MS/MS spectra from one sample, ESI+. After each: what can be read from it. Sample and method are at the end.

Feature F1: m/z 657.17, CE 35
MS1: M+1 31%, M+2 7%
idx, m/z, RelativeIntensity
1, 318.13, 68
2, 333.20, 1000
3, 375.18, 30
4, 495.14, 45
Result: Tentative composition C28H33O18+. This scan alone may not settle the call. Eluted at 1256 s.

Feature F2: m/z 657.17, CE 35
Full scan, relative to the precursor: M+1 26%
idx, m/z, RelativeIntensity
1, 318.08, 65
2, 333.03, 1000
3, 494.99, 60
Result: [M+H]+ of C28H32O18; a weak lead is Patuletin 3-gentiobioside, COc1c(O)cc2oc(-c3ccc(O)c(O)c3)c(OC3OC(COC4OC(CO)C(O)C(O)C4O)C(O)C(O)C3O)c(=O)c2c1O or something close to it. This scan alone may not settle the call. Confidence 0.67. Eluted at 1244 s.
Chance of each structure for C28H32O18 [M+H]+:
- Patuletin 3-gentiobioside, COc1c(O)cc2oc(-c3ccc(O)c(O)c3)c(OC3OC(COC4OC(CO)C(O)C(O)C4O)C(O)C(O)C3O)c(=O)c2c1O, p=0.24
- not listed, p=0.76

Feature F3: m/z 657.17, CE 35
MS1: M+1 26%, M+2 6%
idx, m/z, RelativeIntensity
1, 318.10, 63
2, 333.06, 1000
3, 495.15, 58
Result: [M+H]+ of C28H32O18; a weak lead is Patuletin 3-gentiobioside, COc1c(O)cc2oc(-c3ccc(O)c(O)c3)c(OC3OC(COC4OC(CO)C(O)C(O)C4O)C(O)C(O)C3O)c(=O)c2c1O or something close to it. Confidence 0.51. Eluted at 1251 s.
Chance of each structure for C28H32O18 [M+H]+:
- Patuletin 3-gentiobioside, COc1c(O)cc2oc(-c3ccc(O)c(O)c3)c(OC3OC(COC4OC(CO)C(O)C(O)C4O)C(O)C(O)C3O)c(=O)c2c1O, p=0.51
- not listed, p=0.49

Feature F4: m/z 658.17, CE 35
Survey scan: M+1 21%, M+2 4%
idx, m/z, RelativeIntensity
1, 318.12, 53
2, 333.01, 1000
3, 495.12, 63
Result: [M+H]+ of C28H32O18; a weak lead is Patuletin 3-gentiobioside, COc1c(O)cc2oc(-c3ccc(O)c(O)c3)c(OC3OC(COC4OC(CO)C(O)C(O)C4O)C(O)C(O)C3O)c(=O)c2c1O or something close to it. The selected precursor is its M+1 isotope peak. Confidence 0.66. Eluted at 1245 s.

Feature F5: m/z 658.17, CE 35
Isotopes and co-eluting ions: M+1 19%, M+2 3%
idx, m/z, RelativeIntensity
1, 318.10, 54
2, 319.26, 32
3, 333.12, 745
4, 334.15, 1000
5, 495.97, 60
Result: Tentative composition C28H33O18+. The selected precursor is its M+1 isotope peak. Eluted at 1250 s.

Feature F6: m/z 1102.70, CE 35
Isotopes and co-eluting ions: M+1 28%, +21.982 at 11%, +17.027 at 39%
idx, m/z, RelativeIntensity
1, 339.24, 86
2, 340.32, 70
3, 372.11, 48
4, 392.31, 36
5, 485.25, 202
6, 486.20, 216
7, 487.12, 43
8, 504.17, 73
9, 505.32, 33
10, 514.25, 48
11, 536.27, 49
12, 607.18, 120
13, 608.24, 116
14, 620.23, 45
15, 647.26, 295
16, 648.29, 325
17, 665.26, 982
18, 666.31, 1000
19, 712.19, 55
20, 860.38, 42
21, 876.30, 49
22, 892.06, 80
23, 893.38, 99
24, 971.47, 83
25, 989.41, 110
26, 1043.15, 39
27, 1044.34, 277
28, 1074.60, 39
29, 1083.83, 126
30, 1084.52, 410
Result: [M+H]+ of C60H92N8O11; a weak lead is Aureobasidin A, CCC(C)C1NC(=O)C2CCCN2C(=O)C(Cc2ccccc2)N(C)C(=O)C(Cc2ccccc2)NC(=O)C(C(C)C)N(C)C(=O)C(C(C)CC)OC(=O)C(C(C)(C)O)N(C)C(=O)C(CC(C)C)NC(=O)C(C(C)C)N(C)C1=O or something close to it. The selected precursor is its M+1 isotope peak. Confidence 0.52. Eluted at 1276 s.

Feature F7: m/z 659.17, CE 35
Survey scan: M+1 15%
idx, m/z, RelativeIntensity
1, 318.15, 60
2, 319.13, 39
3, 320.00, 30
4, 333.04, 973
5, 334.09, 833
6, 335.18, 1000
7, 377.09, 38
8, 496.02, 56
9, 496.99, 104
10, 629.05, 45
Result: [M+H]+ of C28H32O18; a weak lead is Patuletin 3-gentiobioside, COc1c(O)cc2oc(-c3ccc(O)c(O)c3)c(OC3OC(COC4OC(CO)C(O)C(O)C4O)C(O)C(O)C3O)c(=O)c2c1O or something close to it. The selected precursor is its M+2 isotope peak. Confidence 0.56. Eluted at 1248 s.

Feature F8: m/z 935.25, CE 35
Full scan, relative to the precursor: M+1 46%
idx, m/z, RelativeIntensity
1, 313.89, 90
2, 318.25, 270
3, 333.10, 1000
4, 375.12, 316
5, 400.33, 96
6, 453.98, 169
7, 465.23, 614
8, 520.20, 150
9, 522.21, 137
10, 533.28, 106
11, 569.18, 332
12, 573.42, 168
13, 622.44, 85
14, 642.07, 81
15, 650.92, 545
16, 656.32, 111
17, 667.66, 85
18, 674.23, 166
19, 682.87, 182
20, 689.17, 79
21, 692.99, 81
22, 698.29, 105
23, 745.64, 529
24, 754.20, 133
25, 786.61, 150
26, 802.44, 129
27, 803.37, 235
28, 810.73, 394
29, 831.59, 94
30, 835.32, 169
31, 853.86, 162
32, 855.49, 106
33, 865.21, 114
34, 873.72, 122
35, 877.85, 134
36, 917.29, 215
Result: Tentative composition C42H47O24+. This scan alone may not settle the call. Eluted at 1280 s.

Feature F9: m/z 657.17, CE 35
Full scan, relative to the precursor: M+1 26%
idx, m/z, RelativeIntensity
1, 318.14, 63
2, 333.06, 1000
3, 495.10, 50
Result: Tentative composition C28H33O18+. This scan alone may not settle the call. Confidence 0.77. Eluted at 1250 s.

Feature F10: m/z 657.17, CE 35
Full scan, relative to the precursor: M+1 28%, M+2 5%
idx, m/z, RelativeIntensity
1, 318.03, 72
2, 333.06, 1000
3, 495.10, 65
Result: [M+H]+ of C28H32O18; a weak lead is Patuletin 3-gentiobioside, COc1c(O)cc2oc(-c3ccc(O)c(O)c3)c(OC3OC(COC4OC(CO)C(O)C(O)C4O)C(O)C(O)C3O)c(=O)c2c1O or something close to it. Confidence 0.51. Eluted at 1253 s.
Chance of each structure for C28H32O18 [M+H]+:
- Patuletin 3-gentiobioside, COc1c(O)cc2oc(-c3ccc(O)c(O)c3)c(OC3OC(COC4OC(CO)C(O)C(O)C4O)C(O)C(O)C3O)c(=O)c2c1O, p=0.51
- not listed, p=0.49

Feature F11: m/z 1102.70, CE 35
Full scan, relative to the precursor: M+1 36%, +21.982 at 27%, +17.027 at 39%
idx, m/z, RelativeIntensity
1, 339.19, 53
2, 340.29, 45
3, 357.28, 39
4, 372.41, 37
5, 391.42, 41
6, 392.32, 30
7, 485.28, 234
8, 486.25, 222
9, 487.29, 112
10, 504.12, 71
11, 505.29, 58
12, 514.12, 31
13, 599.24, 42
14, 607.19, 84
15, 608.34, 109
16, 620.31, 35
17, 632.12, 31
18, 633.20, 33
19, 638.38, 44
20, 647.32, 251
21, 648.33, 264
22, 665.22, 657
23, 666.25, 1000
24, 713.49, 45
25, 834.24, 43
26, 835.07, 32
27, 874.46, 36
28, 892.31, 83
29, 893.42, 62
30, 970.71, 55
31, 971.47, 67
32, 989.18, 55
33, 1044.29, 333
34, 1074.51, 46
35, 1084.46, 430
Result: [M+H]+ of C60H92N8O11; a weak lead is Aureobasidin A, CCC(C)C1NC(=O)C2CCCN2C(=O)C(Cc2ccccc2)N(C)C(=O)C(Cc2ccccc2)NC(=O)C(C(C)C)N(C)C(=O)C(C(C)CC)OC(=O)C(C(C)(C)O)N(C)C(=O)C(CC(C)C)NC(=O)C(C(C)C)N(C)C1=O or something close to it. The selected precursor is its M+1 isotope peak. Confidence 0.52. Eluted at 1274 s.

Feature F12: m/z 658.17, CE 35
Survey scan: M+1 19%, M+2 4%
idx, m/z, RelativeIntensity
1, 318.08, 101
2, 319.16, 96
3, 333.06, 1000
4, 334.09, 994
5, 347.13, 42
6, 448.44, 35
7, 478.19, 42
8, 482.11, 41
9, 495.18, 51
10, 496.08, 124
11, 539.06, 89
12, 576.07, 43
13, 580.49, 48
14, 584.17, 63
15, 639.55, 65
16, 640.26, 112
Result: Tentative composition C28H33O18+. The selected precursor is its M+1 isotope peak. Confidence 0.77. Eluted at 1254 s.

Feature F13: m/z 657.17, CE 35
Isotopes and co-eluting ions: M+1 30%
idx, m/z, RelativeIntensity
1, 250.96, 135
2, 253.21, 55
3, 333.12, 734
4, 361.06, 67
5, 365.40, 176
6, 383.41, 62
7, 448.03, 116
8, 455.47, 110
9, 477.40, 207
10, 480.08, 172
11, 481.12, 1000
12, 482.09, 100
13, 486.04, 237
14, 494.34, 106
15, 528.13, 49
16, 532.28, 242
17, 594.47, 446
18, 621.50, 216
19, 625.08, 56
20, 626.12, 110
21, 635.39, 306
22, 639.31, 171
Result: Tentative composition C28H33O18+. This scan alone may not settle the call. Eluted at 1259 s.

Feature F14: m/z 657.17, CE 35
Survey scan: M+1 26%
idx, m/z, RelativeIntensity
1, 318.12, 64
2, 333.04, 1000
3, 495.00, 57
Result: [M+H]+ of C28H32O18; a weak lead is Patuletin 3-gentiobioside, COc1c(O)cc2oc(-c3ccc(O)c(O)c3)c(OC3OC(COC4OC(CO)C(O)C(O)C4O)C(O)C(O)C3O)c(=O)c2c1O or something close to it. This scan alone may not settle the call. Confidence 0.67. Eluted at 1248 s.
Chance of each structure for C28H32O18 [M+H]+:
- Patuletin 3-gentiobioside, COc1c(O)cc2oc(-c3ccc(O)c(O)c3)c(OC3OC(COC4OC(CO)C(O)C(O)C4O)C(O)C(O)C3O)c(=O)c2c1O, p=0.24
- not listed, p=0.76

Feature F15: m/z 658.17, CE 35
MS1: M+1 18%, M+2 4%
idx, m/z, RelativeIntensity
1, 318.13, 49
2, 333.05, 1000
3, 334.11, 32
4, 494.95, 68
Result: Tentative composition C28H33O18+. The selected precursor is its M+1 isotope peak. Confidence 0.77. Eluted at 1246 s.

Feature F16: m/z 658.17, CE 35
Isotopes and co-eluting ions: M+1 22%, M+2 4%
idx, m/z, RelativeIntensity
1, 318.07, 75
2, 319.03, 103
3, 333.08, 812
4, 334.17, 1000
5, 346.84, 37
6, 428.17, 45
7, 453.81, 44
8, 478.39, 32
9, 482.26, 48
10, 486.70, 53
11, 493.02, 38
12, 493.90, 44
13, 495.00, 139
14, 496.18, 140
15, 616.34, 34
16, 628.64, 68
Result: Tentative composition C28H33O18+. The selected precursor is its M+1 isotope peak. Confidence 0.76. Eluted at 1252 s.

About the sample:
Species named by the depositors: Spinacia oleracea
Mass spectrometer: LTQ-FT (Thermo Fisher Scientific)
Sample metadata: tissue: leaf; organism: Spinacia oleracea; treatment: UV cut film
Repository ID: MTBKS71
